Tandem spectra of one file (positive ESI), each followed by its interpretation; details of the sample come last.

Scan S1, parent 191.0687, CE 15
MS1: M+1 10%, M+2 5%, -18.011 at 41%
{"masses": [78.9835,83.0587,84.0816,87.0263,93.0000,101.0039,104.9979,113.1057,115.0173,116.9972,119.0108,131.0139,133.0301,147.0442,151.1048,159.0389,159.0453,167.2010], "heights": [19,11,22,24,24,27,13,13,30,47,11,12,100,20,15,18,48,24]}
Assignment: Formula: undetermined. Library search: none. Retention 9.8 min.

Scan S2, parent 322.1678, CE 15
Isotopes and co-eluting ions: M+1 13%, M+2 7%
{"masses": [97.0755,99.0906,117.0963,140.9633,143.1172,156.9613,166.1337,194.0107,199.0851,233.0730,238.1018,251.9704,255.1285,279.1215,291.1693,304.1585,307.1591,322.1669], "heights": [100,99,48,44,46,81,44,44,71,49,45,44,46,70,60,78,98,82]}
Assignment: Neutral losses: H2O to 304.1585. Formula: undetermined. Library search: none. Retention 9.9 min.

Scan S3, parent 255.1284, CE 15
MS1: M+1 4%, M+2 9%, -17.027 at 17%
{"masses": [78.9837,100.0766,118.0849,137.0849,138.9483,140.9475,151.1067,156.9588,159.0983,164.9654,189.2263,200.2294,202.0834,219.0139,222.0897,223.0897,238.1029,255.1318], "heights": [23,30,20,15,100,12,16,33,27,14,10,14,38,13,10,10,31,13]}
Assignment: Neutral losses: NH3 to 238.1029. Formula: undetermined. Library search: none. Retention 9.9 min.

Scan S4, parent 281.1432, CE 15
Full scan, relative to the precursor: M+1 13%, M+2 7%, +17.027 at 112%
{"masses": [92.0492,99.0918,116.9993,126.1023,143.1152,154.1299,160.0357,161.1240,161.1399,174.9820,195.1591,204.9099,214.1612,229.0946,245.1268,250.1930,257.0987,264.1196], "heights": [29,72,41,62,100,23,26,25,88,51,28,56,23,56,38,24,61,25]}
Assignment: Formula: undetermined. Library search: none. Retention 9.9 min.

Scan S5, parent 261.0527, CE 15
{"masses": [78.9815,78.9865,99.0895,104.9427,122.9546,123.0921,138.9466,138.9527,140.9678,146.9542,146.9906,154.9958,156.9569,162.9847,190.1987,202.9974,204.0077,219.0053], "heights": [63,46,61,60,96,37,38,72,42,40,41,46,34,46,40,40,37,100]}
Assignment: Neutral losses: C3H6 to 219.0053. Formula: undetermined. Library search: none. Retention 10.3 min.

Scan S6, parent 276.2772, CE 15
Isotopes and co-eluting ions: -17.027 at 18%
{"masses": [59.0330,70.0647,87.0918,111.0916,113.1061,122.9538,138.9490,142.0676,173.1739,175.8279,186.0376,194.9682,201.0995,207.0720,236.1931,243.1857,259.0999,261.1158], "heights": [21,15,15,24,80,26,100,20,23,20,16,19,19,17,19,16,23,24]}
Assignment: Formula: undetermined. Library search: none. Retention 10.3 min.

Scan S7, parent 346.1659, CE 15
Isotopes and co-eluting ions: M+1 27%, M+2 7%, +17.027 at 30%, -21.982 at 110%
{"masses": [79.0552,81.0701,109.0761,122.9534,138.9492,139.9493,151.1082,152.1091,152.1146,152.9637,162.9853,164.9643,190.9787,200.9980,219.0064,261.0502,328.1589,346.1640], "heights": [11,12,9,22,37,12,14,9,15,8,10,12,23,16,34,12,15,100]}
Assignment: Formula: undetermined. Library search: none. Retention 10.3 min.

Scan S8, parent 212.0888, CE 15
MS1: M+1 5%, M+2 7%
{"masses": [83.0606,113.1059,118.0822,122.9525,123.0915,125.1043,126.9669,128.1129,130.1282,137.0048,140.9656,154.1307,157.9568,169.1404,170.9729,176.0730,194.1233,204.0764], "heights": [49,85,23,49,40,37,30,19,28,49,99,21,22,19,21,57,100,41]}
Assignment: Formula: undetermined. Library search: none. Retention 10.4 min.

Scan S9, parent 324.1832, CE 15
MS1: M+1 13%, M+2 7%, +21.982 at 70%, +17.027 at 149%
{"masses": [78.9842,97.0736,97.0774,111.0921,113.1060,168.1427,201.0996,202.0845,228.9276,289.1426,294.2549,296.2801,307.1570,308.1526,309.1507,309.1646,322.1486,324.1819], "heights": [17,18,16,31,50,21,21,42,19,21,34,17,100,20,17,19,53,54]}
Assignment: Neutral losses: NH3 to 307.1570. Formula: undetermined. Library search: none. Retention 10.4 min.

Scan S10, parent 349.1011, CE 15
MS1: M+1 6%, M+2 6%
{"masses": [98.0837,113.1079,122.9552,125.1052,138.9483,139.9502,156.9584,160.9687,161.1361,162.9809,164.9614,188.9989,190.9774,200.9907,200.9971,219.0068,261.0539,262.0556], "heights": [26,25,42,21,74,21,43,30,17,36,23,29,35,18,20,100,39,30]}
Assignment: Formula: undetermined. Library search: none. Retention 10.5 min.

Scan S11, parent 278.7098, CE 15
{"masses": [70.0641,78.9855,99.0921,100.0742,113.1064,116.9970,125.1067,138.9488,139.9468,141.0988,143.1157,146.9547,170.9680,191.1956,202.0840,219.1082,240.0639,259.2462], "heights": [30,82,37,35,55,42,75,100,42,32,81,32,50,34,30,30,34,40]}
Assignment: Formula: undetermined. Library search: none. The spectrum may be mixed. Retention 10.5 min.

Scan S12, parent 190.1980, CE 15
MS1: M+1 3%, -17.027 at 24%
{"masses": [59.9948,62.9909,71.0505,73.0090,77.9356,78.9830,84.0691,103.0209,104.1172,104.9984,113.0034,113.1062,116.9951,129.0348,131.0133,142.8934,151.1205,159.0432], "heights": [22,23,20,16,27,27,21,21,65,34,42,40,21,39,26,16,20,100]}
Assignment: Formula: undetermined. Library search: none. Retention 10.5 min.

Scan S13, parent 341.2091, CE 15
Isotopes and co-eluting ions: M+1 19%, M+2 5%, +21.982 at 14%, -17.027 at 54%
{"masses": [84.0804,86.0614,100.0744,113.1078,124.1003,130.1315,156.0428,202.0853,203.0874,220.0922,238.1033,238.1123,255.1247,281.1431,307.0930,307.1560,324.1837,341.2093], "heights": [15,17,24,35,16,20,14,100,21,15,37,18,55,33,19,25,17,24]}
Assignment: Neutral losses: NH3 to 324.1837. Formula: undetermined. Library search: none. Retention 10.5 min.

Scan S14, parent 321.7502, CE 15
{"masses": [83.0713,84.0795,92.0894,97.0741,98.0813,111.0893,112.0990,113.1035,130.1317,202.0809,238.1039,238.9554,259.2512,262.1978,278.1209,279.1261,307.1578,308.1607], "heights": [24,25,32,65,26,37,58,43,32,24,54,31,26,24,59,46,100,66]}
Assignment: Formula: undetermined. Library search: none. The spectrum may be mixed. Retention 10.6 min.

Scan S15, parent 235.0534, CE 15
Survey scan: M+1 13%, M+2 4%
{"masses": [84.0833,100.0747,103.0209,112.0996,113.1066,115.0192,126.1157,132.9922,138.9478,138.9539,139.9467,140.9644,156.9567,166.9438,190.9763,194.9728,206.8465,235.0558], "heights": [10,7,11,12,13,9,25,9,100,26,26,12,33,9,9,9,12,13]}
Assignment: Formula: undetermined. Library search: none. Retention 10.7 min.

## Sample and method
Instrument: Waters SYNAPT G2-S
